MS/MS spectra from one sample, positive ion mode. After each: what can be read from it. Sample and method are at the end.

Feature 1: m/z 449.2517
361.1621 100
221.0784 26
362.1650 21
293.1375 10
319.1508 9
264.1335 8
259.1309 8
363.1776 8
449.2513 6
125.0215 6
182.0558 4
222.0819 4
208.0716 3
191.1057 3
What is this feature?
Ion formula probably C23H38NaO7+. Another ion of the same compound would help confirm this. tR 6.5 min.

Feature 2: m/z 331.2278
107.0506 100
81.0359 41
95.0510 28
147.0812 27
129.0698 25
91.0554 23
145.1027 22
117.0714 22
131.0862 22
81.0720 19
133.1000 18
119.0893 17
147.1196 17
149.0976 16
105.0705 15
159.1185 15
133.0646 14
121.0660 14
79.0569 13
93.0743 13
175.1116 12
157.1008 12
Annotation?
Ion formula probably C21H31O3+. Another ion of the same compound would help confirm this. tR 6.7 min.
Assigned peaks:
  159.1185 = C12H15+ (loss of C9H16O3)
  149.0976 = C10H13O+ (loss of C11H18O2)
  147.0812 = C10H11O+ (loss of C11H20O2)
  145.1027 = C11H13+ (loss of C10H18O3)
  133.0646 = C9H9O+ (loss of C12H22O2)
  131.0862 = C10H11+
  129.0698 = C10H9+
  121.0660 = C8H9O+
  117.0714 = C9H9+
  107.0506 = C7H7O+
  105.0705 = C8H9+
  91.0554 = C7H7+

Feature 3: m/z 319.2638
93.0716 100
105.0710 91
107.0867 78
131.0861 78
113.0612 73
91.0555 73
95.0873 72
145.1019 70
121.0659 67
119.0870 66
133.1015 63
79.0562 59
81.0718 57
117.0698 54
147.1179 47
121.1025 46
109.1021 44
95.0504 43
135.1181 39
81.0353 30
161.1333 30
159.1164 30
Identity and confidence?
Ion formula C21H35O2+; adduct and structure open. tR 6.6 min.
Assigned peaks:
  161.1333 = C12H17+ (loss of C9H18O2)
  147.1179 = C11H15+ (loss of C10H20O2)
  145.1019 = C11H13+ (loss of C10H22O2)
  135.1181 = C10H15+ (loss of C11H20O2)
  133.1015 = C10H13+ (loss of C11H22O2)
  131.0861 = C10H11+ (loss of C11H24O2)
  121.1025 = C9H13+ (loss of C12H22O2)
  121.0659 = C8H9O+ (loss of C13H26O)
  119.0870 = C9H11+
  117.0698 = C9H9+
  113.0612 = C6H9O2+
  109.1021 = C8H13+
  107.0867 = C8H11+
  105.0710 = C8H9+
  95.0504 = C6H7O+
  91.0555 = C7H7+

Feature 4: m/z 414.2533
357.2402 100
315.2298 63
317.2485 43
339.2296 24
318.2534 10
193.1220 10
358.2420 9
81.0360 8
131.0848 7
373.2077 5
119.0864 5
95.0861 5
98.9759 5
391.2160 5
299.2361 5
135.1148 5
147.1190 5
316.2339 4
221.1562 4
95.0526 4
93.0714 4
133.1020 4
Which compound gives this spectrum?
Low-mass fragments fit 119.0864 C9H11+, 95.0861 C7H11+. tR 7.5 min.

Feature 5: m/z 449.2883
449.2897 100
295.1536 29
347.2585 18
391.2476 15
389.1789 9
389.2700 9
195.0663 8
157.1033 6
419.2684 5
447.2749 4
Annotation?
Ion formula probably C24H42NaO6+. tR 7.4 min.
Assigned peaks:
  449.2897 = C24H42NaO6+ (precursor)
  391.2476 = C21H36NaO5+ (loss of C3H6O)
  295.1536 = C14H24NaO5+ (loss of C10H18O)
  195.0663 = C10H11O4+

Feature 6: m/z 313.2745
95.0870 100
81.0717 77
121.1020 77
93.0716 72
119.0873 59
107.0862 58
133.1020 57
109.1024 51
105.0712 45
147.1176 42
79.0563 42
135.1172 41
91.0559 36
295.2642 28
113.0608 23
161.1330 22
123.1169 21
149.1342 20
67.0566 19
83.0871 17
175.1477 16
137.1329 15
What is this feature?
Likely formula C19H36O3 ([M+H]+, ion C19H37O3+). tR 7.4 min.
Assigned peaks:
  295.2642 = C19H35O2+ (loss of H2O)
  161.1330 = C12H17+ (loss of C7H20O3)
  149.1342 = C11H17+ (loss of C8H20O3)
  147.1176 = C11H15+ (loss of C8H22O3)
  137.1329 = C10H17+ (loss of C9H20O3)
  135.1172 = C10H15+ (loss of C9H22O3)
  133.1020 = C10H13+ (loss of C9H24O3)
  123.1169 = C9H15+ (loss of C10H22O3)
  121.1020 = C9H13+ (loss of C10H24O3)
  113.0608 = C6H9O2+
  109.1024 = C8H13+
  107.0862 = C8H11+
  105.0712 = C8H9+
  95.0870 = C7H11+

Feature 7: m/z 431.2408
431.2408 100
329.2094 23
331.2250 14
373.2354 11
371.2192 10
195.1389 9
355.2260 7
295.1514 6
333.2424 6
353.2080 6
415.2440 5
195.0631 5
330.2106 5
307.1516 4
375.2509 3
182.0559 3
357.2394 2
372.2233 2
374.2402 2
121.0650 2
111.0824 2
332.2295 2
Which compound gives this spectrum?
Likely formula C23H36O6 ([M+Na]+, ion C23H36NaO6+). tR 6.7 min.
Assigned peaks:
  431.2408 = C23H36NaO6+ (precursor)
  375.2509 = C21H36NaO4+ (loss of C2O2)
  373.2354 = C21H34NaO4+ (loss of C2H2O2)
  355.2260 = C21H32NaO3+ (loss of C2H4O3)
  333.2424 = C19H34NaO3+ (loss of C4H2O3)
  331.2250 = C19H32NaO3+ (loss of C4H4O3)
  329.2094 = C19H30NaO3+ (loss of C4H6O3)
  307.1516 = C15H24NaO5+ (loss of C8H12O)
  195.1389 = C12H19O2+
  195.0631 = C8H12NaO4+
  121.0650 = C8H9O+

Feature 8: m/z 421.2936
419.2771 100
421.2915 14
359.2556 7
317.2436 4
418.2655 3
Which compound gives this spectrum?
Unknown. tR 7.1 min.

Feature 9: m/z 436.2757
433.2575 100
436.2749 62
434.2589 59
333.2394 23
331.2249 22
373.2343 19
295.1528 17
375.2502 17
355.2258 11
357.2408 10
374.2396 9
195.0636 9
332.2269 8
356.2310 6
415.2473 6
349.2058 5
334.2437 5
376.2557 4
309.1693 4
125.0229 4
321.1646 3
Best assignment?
Ion formula C23H40NaO6+; adduct and structure open. The selected precursor is its M+1 isotope peak. tR 6.7 min.

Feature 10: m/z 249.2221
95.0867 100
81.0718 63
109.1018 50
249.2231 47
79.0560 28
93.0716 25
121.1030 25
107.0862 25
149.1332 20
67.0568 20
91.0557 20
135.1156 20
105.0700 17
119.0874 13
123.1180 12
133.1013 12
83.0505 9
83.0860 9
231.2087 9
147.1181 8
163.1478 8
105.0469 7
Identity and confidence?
Ion formula probably C17H29O+. This spectrum alone may not be enough to confirm it. tR 7.0 min.
Assigned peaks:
  249.2231 = C17H29O+ (precursor)
  149.1332 = C11H17+ (loss of C6H12O)
  147.1181 = C11H15+ (loss of C6H14O)
  133.1013 = C10H13+ (loss of C7H16O)
  123.1180 = C9H15+ (loss of C8H14O)
  109.1018 = C8H13+ (loss of C9H16O)
  107.0862 = C8H11+ (loss of C9H18O)
  105.0700 = C8H9+ (loss of C9H20O)
  95.0867 = C7H11+ (loss of C10H18O)
  91.0557 = C7H7+ (loss of C10H22O)
  83.0860 = C6H11+ (loss of C11H18O)
  83.0505 = C5H7O+ (loss of C12H22)

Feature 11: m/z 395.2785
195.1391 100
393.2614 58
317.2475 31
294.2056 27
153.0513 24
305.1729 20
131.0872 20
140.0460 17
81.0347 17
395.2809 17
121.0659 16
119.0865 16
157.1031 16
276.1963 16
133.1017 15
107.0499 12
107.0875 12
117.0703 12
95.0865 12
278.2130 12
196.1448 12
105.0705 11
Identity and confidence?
Low-mass fragments fit 140.0460 C5H6N3O2+, 133.1017 C10H13+, 121.0659 C8H9O+, 119.0865 C9H11+, 117.0703 C9H9+, 107.0499 C7H7O+, 105.0705 C8H9+, 95.0865 C7H11+, 81.0347 C5H5O+. tR 6.7 min.

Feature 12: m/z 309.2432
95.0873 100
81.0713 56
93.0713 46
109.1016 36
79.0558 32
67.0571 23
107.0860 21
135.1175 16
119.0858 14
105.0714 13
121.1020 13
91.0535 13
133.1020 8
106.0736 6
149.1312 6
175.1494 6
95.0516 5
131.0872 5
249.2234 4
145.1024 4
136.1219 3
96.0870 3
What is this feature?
Ion formula C19H33O3+; adduct and structure open. tR 7.6 min.
Candidates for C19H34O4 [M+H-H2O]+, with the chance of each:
  Avocadyne Acetate, C#CCCCCCCCCCCCC(O)CC(O)COC(C)=O, p=0.11
  not listed, p=0.89
Assigned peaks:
  249.2234 = C17H29O+ (loss of C2H4O2)
  175.1494 = C13H19+ (loss of C6H14O3)
  135.1175 = C10H15+ (loss of C9H18O3)
  133.1020 = C10H13+ (loss of C9H20O3)
  131.0872 = C10H11+ (loss of C9H22O3)
  121.1020 = C9H13+ (loss of C10H20O3)
  119.0858 = C9H11+ (loss of C10H22O3)
  109.1016 = C8H13+
  107.0860 = C8H11+
  105.0714 = C8H9+
  93.0713 = C7H9+
  81.0713 = C6H9+

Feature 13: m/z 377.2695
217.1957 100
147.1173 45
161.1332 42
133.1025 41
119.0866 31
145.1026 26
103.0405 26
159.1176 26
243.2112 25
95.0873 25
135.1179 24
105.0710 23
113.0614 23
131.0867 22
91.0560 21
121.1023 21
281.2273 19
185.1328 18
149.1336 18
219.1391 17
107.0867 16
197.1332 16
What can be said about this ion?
Ion formula probably C21H38NaO4+. tR 7.0 min.
Assigned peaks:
  281.2273 = C21H29+ (loss of H9NaO4)
  243.2112 = C18H27+ (loss of C3H11NaO4)
  217.1957 = C16H25+ (loss of C5H13NaO4)
  197.1332 = C15H17+ (loss of C6H21NaO4)
  185.1328 = C14H17+ (loss of C7H21NaO4)
  161.1332 = C12H17+
  159.1176 = C12H15+
  149.1336 = C11H17+
  147.1173 = C11H15+
  145.1026 = C11H13+
  135.1179 = C10H15+
  133.1025 = C10H13+
  131.0867 = C10H11+
  121.1023 = C9H13+
  119.0866 = C9H11+
  107.0867 = C8H11+
  105.0710 = C8H9+
  103.0405 = C4H7O3+

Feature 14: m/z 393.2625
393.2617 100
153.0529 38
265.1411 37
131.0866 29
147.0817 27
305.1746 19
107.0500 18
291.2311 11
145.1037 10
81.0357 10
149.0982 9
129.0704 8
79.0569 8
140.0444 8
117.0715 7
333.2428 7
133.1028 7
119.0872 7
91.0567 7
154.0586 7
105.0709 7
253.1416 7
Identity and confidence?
Ion formula probably C21H38NaO5+. tR 6.7 min.
Assigned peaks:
  393.2617 = C21H38NaO5+ (precursor)
  333.2428 = C19H34NaO3+ (loss of C2H4O2)
  305.1746 = C16H26NaO4+ (loss of C5H12O)
  291.2311 = C17H32NaO2+ (loss of C4H6O3)
  265.1411 = C13H22NaO4+ (loss of C8H16O)
  253.1416 = C12H22NaO4+ (loss of C9H16O)
  153.0529 = C6H10NaO3+
  147.0817 = C10H11O+
  133.1028 = C10H13+
  131.0866 = C10H11+
  129.0704 = C10H9+
  117.0715 = C9H9+
  107.0500 = C7H7O+
  105.0709 = C8H9+

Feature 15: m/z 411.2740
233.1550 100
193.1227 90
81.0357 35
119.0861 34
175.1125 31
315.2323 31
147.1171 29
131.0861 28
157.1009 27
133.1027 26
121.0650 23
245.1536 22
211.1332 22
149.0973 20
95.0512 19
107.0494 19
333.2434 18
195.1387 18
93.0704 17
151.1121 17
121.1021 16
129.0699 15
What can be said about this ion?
Ion formula probably C23H39O6+. tR 6.7 min.
Assigned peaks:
  333.2434 = C21H33O3+ (loss of C2H6O3)
  315.2323 = C21H31O2+ (loss of C2H8O4)
  233.1550 = C15H21O2+ (loss of C8H18O4)
  211.1332 = C12H19O3+
  195.1387 = C12H19O2+
  193.1227 = C12H17O2+
  175.1125 = C12H15O+
  151.1121 = C10H15O+
  149.0973 = C10H13O+
  147.1171 = C11H15+
  133.1027 = C10H13+
  131.0861 = C10H11+
  129.0699 = C10H9+
  121.1021 = C9H13+
  121.0650 = C8H9O+
  119.0861 = C9H11+
  107.0494 = C7H7O+
  93.0704 = C7H9+

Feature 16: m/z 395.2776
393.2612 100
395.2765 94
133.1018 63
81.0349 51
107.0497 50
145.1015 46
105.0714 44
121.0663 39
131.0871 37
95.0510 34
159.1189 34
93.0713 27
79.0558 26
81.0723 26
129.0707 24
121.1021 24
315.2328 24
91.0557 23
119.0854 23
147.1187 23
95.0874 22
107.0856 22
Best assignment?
Low-mass fragments fit 145.1015 C11H13+, 133.1018 C10H13+, 131.0871 C10H11+, 129.0707 C10H9+, 121.1021 C9H13+, 121.0663 C8H9O+, 119.0854 C9H11+, 107.0856 C8H11+, 105.0714 C8H9+, 93.0713 C7H9+. tR 7.0 min.

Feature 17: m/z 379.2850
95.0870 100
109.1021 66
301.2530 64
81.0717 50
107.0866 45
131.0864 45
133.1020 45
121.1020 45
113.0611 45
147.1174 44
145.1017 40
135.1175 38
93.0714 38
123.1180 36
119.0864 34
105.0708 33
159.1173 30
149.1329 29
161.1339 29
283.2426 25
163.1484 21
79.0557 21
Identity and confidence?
Likely formula C23H38O4 ([M+H]+, ion C23H39O4+). tR 7.2 min.
Candidates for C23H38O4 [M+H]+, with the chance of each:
  Persenone A, CCCCCC=CCC=CCCCCCC=CC(=O)CC(O)COC(C)=O, p=0.18
  not listed, p=0.82
Assigned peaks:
  301.2530 = C21H33O+ (loss of C2H6O3)
  283.2426 = C21H31+ (loss of C2H8O4)
  163.1484 = C12H19+
  161.1339 = C12H17+
  159.1173 = C12H15+
  149.1329 = C11H17+
  147.1174 = C11H15+
  145.1017 = C11H13+
  135.1175 = C10H15+
  133.1020 = C10H13+
  131.0864 = C10H11+
  123.1180 = C9H15+
  121.1020 = C9H13+
  119.0864 = C9H11+
  113.0611 = C6H9O2+
  109.1021 = C8H13+
  107.0866 = C8H11+
  105.0708 = C8H9+
  95.0870 = C7H11+
  93.0714 = C7H9+

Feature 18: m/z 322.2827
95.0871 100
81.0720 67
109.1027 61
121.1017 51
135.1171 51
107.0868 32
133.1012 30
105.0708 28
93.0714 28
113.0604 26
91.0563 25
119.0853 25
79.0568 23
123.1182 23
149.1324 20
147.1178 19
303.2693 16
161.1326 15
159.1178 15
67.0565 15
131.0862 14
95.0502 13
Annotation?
Ion formula C21H37O2+; adduct and structure open. The selected precursor is its M+1 isotope peak. tR 6.4 min.

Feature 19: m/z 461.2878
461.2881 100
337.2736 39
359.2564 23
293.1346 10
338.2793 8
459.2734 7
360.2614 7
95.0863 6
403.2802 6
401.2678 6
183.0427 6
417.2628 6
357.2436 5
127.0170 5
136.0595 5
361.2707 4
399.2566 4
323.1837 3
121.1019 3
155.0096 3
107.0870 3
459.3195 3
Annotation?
Mass differences fit C2H4O2 to 401.2678. Low-mass fragments fit 121.1019 C9H13+, 107.0870 C8H11+, 95.0863 C7H11+. tR 7.5 min.

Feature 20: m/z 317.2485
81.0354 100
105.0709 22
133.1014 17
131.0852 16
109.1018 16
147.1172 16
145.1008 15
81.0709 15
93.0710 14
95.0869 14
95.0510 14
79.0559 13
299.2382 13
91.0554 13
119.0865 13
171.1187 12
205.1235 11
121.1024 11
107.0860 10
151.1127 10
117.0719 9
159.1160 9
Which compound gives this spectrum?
Ion formula C21H33O2+; adduct and structure open. Another ion of the same compound would help confirm this. tR 6.8 min.
Assigned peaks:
  299.2382 = C21H31O+ (loss of H2O)
  205.1235 = C13H17O2+ (loss of C8H16)
  171.1187 = C13H15+ (loss of C8H18O2)
  151.1127 = C10H15O+ (loss of C11H18O)
  147.1172 = C11H15+ (loss of C10H18O2)
  133.1014 = C10H13+ (loss of C11H20O2)
  121.1024 = C9H13+ (loss of C12H20O2)
  119.0865 = C9H11+ (loss of C12H22O2)
  109.1018 = C8H13+
  107.0860 = C8H11+
  105.0709 = C8H9+
  95.0869 = C7H11+
  93.0710 = C7H9+
  91.0554 = C7H7+
  81.0709 = C6H9+

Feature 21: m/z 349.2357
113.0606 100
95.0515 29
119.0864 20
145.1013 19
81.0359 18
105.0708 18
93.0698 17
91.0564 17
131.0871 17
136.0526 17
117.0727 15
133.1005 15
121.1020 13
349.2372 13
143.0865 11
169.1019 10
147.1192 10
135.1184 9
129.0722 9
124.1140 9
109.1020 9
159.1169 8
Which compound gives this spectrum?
Likely formula C19H34O4 ([M+Na]+, ion C19H34NaO4+). Likely class: Fatty Acyls. Another ion of the same compound would help confirm this. tR 7.1 min.
Assigned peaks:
  349.2372 = C19H34NaO4+ (precursor)
  169.1019 = C13H13+ (loss of C6H21NaO4)
  159.1169 = C12H15+ (loss of C7H19NaO4)
  145.1013 = C11H13+
  143.0865 = C11H11+
  136.0526 = C8H8O2+•
  135.1184 = C10H15+
  131.0871 = C10H11+
  121.1020 = C9H13+
  119.0864 = C9H11+
  113.0606 = C6H9O2+
  109.1020 = C8H13+
  105.0708 = C8H9+
  93.0698 = C7H9+

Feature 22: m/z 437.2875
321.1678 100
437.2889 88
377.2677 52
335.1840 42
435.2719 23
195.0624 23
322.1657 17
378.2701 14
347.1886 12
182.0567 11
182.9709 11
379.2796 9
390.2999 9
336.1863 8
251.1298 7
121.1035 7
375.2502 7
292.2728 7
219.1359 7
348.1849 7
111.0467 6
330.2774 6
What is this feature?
Mass differences fit C2H4O2 to 377.2677. Candidate ion formulas, none certain: C20H41N2O8+ (55% of fragment height). tR 7.6 min.

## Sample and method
Source given for the study: food metagenome
Acquired on: maXis
Sample: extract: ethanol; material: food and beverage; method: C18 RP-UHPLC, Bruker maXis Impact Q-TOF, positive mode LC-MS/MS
Dataset: Global Foodomics dataset 3500
